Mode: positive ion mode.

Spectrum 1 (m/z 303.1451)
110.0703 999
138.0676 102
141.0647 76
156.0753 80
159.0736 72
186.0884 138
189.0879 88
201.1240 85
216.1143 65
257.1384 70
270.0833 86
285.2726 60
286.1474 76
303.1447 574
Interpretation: By mass alone: 110.0703 C5H8N3+. Often a marker: 110.0703 (histidine immonium); isomers are possible. Ranked ion formulas (unconfirmed): C15H19N4O3+ (score 0.28, explains 43%). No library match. RT = 0.9 min

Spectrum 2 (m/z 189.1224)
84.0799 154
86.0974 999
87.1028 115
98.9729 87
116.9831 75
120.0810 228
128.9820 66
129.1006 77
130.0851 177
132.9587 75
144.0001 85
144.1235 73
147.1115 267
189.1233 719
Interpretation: Ion C8H17N2O3+, likely [M+H]+ of C8H16N2O3; structure open. RT = 0.9 min

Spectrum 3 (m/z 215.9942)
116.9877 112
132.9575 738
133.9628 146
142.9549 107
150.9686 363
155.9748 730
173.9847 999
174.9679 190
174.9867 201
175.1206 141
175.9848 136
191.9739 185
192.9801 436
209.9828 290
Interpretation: Likely inorganic or metal-containing ion. Confidence 0.80. RT = 0.9 min

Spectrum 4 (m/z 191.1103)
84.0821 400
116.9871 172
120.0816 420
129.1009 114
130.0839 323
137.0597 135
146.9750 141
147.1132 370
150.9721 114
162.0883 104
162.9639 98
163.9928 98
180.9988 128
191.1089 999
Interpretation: No confident formula. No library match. RT = 0.8 min

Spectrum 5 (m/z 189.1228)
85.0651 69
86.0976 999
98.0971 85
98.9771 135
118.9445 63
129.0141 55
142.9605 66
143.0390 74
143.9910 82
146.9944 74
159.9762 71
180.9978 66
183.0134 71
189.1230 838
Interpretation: Ion formula C8H17N2O3+; adduct and structure open. A better scan would help confirm this. RT = 1.1 min

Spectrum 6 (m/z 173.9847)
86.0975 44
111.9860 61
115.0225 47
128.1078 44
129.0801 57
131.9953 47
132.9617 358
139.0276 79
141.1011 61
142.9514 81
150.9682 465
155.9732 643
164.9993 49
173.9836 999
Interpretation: Likely inorganic or metal-containing ion. Confidence 0.80. RT = 1.2 min

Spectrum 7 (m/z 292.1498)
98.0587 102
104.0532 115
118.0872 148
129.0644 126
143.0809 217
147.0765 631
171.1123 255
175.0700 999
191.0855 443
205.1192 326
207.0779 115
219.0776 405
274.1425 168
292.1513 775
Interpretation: By mass alone: 143.0809 C6H11N2O2+. No confident formula. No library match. RT = 0.7 min

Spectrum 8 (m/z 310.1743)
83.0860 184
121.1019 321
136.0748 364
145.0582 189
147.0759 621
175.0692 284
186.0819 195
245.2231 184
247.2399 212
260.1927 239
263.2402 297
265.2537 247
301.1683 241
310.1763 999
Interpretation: By mass alone: 147.0759 C5H11N2O3+, 83.0860 C6H11+. No confident formula. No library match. RT = 0.8 min

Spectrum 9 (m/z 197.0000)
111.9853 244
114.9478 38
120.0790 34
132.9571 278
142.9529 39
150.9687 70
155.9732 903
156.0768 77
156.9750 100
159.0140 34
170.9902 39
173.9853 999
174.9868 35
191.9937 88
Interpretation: Likely inorganic or metal-containing ion. Confidence 0.80. RT = 1.2 min

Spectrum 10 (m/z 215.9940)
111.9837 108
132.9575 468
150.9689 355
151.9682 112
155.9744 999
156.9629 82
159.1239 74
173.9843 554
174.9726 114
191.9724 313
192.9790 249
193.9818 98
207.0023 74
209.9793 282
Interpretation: Likely inorganic or metal-containing ion. Confidence 0.80. RT = 0.8 min

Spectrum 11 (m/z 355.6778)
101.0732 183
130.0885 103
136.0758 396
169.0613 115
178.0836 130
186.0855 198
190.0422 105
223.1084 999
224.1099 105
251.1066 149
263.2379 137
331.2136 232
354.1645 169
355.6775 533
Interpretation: By mass alone: 136.0758 C8H10NO+. Often a marker: 136.0758 (tyrosine immonium); isomers are possible. No confident formula. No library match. RT = 1.0 min

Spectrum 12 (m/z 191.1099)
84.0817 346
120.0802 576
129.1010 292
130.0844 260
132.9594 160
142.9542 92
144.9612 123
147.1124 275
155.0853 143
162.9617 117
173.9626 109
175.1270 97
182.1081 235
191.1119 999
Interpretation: No confident formula. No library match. RT = 0.9 min

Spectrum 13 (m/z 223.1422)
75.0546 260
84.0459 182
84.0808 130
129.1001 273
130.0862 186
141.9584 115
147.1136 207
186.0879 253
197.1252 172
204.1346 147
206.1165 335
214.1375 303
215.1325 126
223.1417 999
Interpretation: Neutral losses: NH3 to 206.1165. By mass alone: 130.0862 C6H12NO2+, 84.0808 C5H10N+, 75.0546 C2H7N2O+. Often a marker: 84.0808 (lysine or pipecolate immonium); isomers are possible. No confident formula. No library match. RT = 0.7 min

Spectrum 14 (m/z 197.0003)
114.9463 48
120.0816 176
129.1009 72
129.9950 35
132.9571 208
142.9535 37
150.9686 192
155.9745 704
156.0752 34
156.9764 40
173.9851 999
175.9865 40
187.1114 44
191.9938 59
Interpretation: Likely inorganic or metal-containing ion. Confidence 0.80. RT = 1.1 min

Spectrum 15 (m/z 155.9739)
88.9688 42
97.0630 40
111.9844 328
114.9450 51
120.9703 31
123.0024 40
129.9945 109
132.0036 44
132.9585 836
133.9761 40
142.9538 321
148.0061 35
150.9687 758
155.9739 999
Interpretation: Likely inorganic or metal-containing ion. Confidence 0.80. RT = 0.7 min

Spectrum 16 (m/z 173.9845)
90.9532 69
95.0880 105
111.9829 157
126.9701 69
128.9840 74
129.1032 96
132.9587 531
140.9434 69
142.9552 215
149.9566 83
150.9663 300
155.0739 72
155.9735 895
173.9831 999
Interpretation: Likely inorganic or metal-containing ion. Confidence 0.80. RT = 1.2 min

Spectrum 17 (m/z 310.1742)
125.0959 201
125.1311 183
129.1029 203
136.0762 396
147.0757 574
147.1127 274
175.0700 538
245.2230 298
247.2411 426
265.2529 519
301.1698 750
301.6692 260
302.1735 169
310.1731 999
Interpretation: By mass alone: 147.1127 C6H15N2O2+, 147.0757 C5H11N2O3+, 129.1029 C6H13N2O+. No confident formula. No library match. RT = 0.8 min

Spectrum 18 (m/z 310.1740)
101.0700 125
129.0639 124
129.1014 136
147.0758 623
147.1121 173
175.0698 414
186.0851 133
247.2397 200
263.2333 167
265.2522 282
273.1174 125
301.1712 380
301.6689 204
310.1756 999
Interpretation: By mass alone: 147.1121 C6H15N2O2+, 147.0758 C5H11N2O3+, 101.0700 C4H9N2O+. No confident formula. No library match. RT = 1.0 min

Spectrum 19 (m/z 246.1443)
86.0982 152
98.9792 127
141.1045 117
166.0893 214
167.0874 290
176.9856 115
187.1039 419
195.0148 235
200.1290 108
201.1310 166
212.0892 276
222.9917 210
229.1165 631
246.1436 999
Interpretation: Ion formula C10H20N3O4+; adduct and structure open. A better scan would help confirm this. Some main peaks are unassigned, so the spectrum may be mixed. RT = 1.2 min

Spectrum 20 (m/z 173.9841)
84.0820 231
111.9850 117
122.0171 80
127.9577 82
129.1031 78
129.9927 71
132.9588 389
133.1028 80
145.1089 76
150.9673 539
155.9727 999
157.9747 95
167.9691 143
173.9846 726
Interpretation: Likely inorganic or metal-containing ion. Confidence 0.80. RT = 0.7 min

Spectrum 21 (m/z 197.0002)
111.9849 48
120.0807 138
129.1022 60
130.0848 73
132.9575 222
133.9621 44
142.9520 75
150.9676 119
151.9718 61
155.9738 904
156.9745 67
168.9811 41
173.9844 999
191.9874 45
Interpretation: Likely inorganic or metal-containing ion. Confidence 0.80. RT = 1.0 min

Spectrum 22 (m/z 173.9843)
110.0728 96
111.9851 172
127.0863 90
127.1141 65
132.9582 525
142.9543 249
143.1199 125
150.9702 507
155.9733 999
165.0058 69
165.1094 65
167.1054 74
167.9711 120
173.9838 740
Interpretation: Likely inorganic or metal-containing ion. Confidence 0.80. RT = 0.7 min

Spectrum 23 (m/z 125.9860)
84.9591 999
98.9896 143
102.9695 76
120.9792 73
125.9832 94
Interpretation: Likely inorganic or metal-containing ion. Confidence 0.80. RT = 1.0 min

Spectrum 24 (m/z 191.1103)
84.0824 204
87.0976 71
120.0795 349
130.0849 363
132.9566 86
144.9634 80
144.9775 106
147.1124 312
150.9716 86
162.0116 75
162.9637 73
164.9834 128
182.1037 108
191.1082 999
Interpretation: No confident formula. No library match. RT = 0.9 min

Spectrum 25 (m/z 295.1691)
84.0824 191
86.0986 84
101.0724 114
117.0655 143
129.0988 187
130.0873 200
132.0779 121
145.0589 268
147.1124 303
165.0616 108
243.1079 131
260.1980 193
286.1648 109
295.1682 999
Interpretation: By mass alone: 147.1124 C6H15N2O2+, 117.0655 C4H9N2O2+. No confident formula. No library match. RT = 1.0 min

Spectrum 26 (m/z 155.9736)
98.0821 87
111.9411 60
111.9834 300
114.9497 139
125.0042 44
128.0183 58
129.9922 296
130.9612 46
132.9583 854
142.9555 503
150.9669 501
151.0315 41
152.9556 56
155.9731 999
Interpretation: Likely inorganic or metal-containing ion. Confidence 0.80. RT = 0.7 min

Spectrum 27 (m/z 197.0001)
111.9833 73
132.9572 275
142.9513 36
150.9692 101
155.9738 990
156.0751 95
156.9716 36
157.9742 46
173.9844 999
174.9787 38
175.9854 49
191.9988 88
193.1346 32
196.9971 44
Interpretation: Likely inorganic or metal-containing ion. Confidence 0.80. RT = 1.2 min

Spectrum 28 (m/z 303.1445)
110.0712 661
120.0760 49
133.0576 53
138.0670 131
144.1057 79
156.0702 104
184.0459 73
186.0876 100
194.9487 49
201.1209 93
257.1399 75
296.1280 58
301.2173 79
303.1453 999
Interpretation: Neutral losses: CH2O2 to 257.1399. Ranked ion formulas (unconfirmed): C15H19N4O3+ (score 0.40, explains 47%). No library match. RT = 0.9 min

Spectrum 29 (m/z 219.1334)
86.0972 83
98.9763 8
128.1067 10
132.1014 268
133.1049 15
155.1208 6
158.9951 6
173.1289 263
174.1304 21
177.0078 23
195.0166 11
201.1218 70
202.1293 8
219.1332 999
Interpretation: Ion C9H19N2O4+, likely [M+H]+ of C9H18N2O4; structure open. Class: Carboxylic acids and derivatives. A better scan would help confirm this. Confidence 0.93. RT = 1.1 min.
Peaks: 86.0972: C5H12N+ loss of C4H7NO4; 132.1014: C6H14NO2+ loss of C3H5NO2; 173.1289: C8H17N2O2+ loss of CH2O2; 219.1332: C9H19N2O4+ (precursor)
Possible structures for C9H18N2O4 [M+H]+ (probability): Serylleucine, CC(C)CC(NC(=O)C(N)CO)C(=O)O, p=31%; Ser-Ile, CCC(C)C(NC(=O)C(N)CO)C(=O)O, p=8%; not listed, p=61%

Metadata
Sample origin: Mus musculus
MS platform: maXis
Study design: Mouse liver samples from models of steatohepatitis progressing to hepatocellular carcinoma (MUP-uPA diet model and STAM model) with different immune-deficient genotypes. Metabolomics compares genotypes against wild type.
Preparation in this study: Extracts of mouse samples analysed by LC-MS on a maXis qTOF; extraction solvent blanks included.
Sample: model: MUP-uPA; genotype: wild type
Study: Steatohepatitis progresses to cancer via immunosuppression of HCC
